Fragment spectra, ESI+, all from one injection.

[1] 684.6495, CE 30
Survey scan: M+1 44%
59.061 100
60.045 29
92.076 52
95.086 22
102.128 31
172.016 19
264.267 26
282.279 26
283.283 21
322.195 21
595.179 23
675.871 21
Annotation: Ion formula probably C42H86NO5+. Much of the strong signal is not assigned to this ion. tR 10.9 min.

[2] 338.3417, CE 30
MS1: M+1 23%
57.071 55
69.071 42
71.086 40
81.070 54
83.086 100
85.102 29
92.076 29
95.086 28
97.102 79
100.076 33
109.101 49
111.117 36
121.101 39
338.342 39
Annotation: Likely the lipid FA 22:1 amide (C22H43NO, [M+H]+). tR 10.9 min.
Assigned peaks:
m/z 338.342 precursor
m/z 121.101 C9H13+
m/z 111.117 C8H15+
m/z 109.101 C8H13+
m/z 100.076 C5H10NO+
m/z 97.102 C7H13+
m/z 95.086 C7H11+
m/z 85.102 C6H13+
m/z 83.086 C6H11+
m/z 81.070 C6H9+
m/z 71.086 C5H11+
m/z 69.071 C5H9+
m/z 57.071 C4H9+

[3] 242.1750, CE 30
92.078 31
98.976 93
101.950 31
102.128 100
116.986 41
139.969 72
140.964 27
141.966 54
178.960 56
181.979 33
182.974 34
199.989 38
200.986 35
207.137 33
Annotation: Ion formula probably C13H24NO3+. Much of the strong signal is not assigned to this ion. The spectrum may be mixed. tR 10.8 min.

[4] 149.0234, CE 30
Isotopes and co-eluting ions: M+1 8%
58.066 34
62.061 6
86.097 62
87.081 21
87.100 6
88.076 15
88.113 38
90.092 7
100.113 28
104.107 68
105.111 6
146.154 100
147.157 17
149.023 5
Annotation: Unknown. tR 10.8 min.

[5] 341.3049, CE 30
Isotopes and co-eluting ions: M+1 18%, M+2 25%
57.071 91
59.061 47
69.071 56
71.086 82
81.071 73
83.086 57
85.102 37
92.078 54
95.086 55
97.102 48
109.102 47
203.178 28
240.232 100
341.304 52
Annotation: Composition C21H41O3+; not identified further. Possibly formed in the source. tR 10.8 min.
Assigned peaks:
m/z 341.304 precursor
m/z 109.102 C8H13+
m/z 97.102 C7H13+
m/z 95.086 C7H11+
m/z 85.102 C6H13+
m/z 83.086 C6H11+
m/z 81.071 C6H9+
m/z 71.086 C5H11+
m/z 69.071 C5H9+
m/z 57.071 C4H9+

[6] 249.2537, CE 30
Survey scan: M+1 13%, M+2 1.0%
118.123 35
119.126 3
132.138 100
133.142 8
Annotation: By mass alone: 132.138 C7H18NO+, 118.123 C6H16NO+. tR 10.7 min.

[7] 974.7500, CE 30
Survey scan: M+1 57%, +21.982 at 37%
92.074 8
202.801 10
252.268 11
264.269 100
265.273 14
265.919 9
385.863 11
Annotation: Likely the lipid Hex2Cer 42:1;O2 (C54H103NO13, [M+H]+). tR 10.7 min.
Assigned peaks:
m/z 264.269 C18H34N+

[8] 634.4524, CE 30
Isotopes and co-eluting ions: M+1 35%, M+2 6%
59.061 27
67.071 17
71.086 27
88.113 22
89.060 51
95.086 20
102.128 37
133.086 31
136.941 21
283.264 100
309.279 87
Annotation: Composition C33H64NO10+; not identified further. Likely class: Phenol ethers. This scan alone may not settle the call. tR 10.6 min.
Assigned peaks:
m/z 283.264 C18H35O2+
m/z 133.086 C6H13O3+
m/z 95.086 C7H11+
m/z 89.060 C4H9O2+
m/z 71.086 C5H11+

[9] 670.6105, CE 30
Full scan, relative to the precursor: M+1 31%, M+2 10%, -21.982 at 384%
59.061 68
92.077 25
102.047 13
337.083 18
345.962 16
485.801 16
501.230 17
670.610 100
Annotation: Composition C42H81NNaO3+; not identified further. This ion alone may not settle the call. Much of the strong signal is not assigned to this ion. tR 10.9 min.

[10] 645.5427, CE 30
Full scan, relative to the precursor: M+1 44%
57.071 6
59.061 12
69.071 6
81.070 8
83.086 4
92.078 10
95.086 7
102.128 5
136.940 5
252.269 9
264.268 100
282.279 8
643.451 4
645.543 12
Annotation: Composition C39H74NaO5+; not identified further. This ion alone may not settle the call. Much of the strong signal is not assigned to this ion. tR 10.9 min.

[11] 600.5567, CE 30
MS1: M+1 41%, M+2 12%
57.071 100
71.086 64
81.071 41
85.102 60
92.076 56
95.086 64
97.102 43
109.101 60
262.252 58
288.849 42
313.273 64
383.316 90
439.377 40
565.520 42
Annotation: Ion formula probably C36H74NO5+. tR 10.7 min.
Assigned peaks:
m/z 565.520 C36H69O4+ loss of H2O + NH3
m/z 109.101 C8H13+
m/z 97.102 C7H13+
m/z 95.086 C7H11+
m/z 85.102 C6H13+
m/z 81.071 C6H9+
m/z 71.086 C5H11+
m/z 57.071 C4H9+

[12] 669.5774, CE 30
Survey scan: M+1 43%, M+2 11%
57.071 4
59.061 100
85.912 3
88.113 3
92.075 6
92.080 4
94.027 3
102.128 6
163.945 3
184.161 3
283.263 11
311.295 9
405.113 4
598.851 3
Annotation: Ion formula probably C39H77N2O6+. This ion alone may not settle the call. tR 10.7 min.
Assigned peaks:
m/z 311.295 C20H39O2+
m/z 283.263 C18H35O2+
m/z 102.128 C6H16N+
m/z 59.061 C2H7N2+

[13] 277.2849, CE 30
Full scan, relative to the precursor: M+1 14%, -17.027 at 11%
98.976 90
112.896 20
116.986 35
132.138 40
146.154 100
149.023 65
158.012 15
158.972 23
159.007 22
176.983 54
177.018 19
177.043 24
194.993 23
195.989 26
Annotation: By mass alone: 146.154 C8H20NO+, 132.138 C7H18NO+. tR 10.8 min.

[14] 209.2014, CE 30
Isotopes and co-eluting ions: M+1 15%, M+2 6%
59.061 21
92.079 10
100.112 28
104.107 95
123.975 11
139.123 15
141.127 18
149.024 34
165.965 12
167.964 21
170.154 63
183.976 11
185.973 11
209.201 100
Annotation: Ion formula probably C13H25N2+. The call may need more than this one scan. Much of the strong signal is not assigned to this ion. tR 10.7 min.

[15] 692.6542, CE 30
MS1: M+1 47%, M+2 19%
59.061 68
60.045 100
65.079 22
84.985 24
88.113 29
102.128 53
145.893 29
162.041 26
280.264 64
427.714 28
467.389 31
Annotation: By mass alone: 102.128 C6H16N+, 88.113 C5H14N+. tR 10.8 min.

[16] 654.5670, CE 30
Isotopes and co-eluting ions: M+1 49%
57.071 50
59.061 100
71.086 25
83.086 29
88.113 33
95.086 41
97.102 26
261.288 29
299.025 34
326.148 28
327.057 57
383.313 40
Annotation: Ion formula probably C39H76NO6+. This scan alone may not settle the call. Much of the strong signal is not assigned to this ion. tR 10.8 min.

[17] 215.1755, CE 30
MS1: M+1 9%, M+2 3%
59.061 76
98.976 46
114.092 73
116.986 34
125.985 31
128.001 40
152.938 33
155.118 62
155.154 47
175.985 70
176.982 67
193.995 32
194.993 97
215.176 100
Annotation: Ion formula probably C11H23N2O2+. Much of the strong signal is not assigned to this ion. tR 10.7 min.

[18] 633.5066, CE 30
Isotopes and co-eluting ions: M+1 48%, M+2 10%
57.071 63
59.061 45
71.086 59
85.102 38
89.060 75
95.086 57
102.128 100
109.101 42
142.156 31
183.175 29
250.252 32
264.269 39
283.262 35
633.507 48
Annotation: Composition C37H70NaO6+; not identified further. This ion alone may not settle the call. tR 10.7 min.

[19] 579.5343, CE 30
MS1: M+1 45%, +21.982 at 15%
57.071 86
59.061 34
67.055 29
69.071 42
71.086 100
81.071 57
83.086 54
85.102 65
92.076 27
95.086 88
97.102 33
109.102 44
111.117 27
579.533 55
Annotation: By mass alone: 111.117 C8H15+, 109.102 C8H13+, 97.102 C7H13+, 95.086 C7H11+, 85.102 C6H13+, 83.086 C6H11+, 81.071 C6H9+, 71.086 C5H11+. tR 10.8 min.

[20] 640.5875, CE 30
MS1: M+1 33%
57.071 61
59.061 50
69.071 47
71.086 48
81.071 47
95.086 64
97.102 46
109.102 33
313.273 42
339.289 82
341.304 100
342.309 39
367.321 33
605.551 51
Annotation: Composition C39H78NO5+; not identified further. Likely class: Glycerolipids. tR 10.8 min.
Assigned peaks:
m/z 605.551 C39H73O4+ loss of H2O + NH3
m/z 367.321 C23H43O3+
m/z 109.102 C8H13+
m/z 97.102 C7H13+
m/z 95.086 C7H11+
m/z 81.071 C6H9+
m/z 71.086 C5H11+
m/z 69.071 C5H9+
m/z 57.071 C4H9+

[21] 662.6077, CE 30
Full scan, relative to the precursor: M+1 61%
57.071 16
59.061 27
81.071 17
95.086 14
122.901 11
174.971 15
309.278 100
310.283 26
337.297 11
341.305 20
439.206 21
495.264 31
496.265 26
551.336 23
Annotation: By mass alone: 95.086 C7H11+, 81.071 C6H9+. tR 10.6 min.

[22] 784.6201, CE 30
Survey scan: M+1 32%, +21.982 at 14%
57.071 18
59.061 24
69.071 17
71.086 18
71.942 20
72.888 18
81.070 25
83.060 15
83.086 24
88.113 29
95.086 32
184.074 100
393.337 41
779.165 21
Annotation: Ion formula probably C45H87NO7P+. Likely class: Glycerophospholipids. This scan alone may not settle the call. tR 10.8 min.
Assigned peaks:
m/z 393.337 C25H45O3+
m/z 184.074 C5H15NO4P+
m/z 95.086 C7H11+
m/z 88.113 C5H14N+
m/z 83.086 C6H11+
m/z 81.070 C6H9+
m/z 71.086 C5H11+
m/z 69.071 C5H9+
m/z 57.071 C4H9+

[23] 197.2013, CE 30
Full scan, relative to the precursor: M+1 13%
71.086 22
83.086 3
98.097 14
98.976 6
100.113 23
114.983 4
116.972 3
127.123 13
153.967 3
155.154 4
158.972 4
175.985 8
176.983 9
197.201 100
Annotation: Ion C12H25N2+, likely [M+H]+ of C12H24N2; structure open. tR 10.7 min.
Assigned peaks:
m/z 197.201 precursor
m/z 155.154 C9H19N2+ loss of C3H6
m/z 127.123 C7H15N2+ loss of C5H10
m/z 100.113 C6H14N+ loss of C6H11N
m/z 98.097 C6H12N+ loss of C6H13N
m/z 83.086 C6H11+ loss of C6H14N2
m/z 71.086 C5H11+ loss of C7H14N2

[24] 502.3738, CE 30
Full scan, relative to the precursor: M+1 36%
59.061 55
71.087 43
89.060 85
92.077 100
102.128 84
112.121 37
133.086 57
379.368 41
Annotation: Ion formula probably C27H52NO7+. The call may need more than this one scan. tR 10.8 min.
Assigned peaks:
m/z 71.087 C5H11+

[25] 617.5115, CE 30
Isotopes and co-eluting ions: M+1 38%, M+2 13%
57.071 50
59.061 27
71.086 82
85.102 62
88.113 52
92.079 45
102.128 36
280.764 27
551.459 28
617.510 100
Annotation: Composition C37H70NaO5+; not identified further. This scan alone may not settle the call. tR 10.6 min.

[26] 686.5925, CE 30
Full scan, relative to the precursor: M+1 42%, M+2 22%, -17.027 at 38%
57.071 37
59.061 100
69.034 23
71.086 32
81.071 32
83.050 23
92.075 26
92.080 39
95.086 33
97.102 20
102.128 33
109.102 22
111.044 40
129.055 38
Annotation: By mass alone: 129.055 C6H9O3+, 111.044 C6H7O2+, 109.102 C8H13+, 102.128 C6H16N+, 95.086 C7H11+, 83.050 C5H7O+, 81.071 C6H9+, 69.034 C4H5O+. tR 10.6 min.

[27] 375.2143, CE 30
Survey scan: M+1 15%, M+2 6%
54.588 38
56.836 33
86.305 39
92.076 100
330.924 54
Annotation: Composition C17H36KO6+; not identified further. This ion alone may not settle the call. Much of the strong signal is not assigned to this ion. tR 10.7 min.

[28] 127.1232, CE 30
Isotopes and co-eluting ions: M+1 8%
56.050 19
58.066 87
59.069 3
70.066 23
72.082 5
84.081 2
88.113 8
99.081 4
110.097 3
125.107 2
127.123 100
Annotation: Ion C7H15N2+, likely [M+H]+ of C7H14N2; structure open. tR 10.7 min.
Assigned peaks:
m/z 127.123 precursor
m/z 88.113 C5H14N+ loss of C2HN
m/z 72.082 C4H10N+ loss of C3H5N
m/z 70.066 C4H8N+ loss of C3H7N
m/z 58.066 C3H8N+ loss of C4H7N
m/z 56.050 C3H6N+ loss of C4H9N

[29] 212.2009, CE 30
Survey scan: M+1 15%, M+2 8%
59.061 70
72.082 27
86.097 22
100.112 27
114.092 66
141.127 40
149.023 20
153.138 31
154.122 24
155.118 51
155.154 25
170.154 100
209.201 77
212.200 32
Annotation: Ion C13H26NO+, likely [M+H]+ of C13H25NO; structure open. tR 10.8 min.

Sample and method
Source: Homo sapiens
MS platform: Thermo Q Exactive Orbitrap
Study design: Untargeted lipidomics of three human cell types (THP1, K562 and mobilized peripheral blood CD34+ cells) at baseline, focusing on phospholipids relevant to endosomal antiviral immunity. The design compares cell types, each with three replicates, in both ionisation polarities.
Sample metadata: strain: K562; genotype: IFITM3 overexpression; material: cultured cells; chromatography: Reversed phase; ACQUITY UPLC HSS T3 (150 x 2.1mm,1.8um); group: K562 Oe-IFITM3
Study: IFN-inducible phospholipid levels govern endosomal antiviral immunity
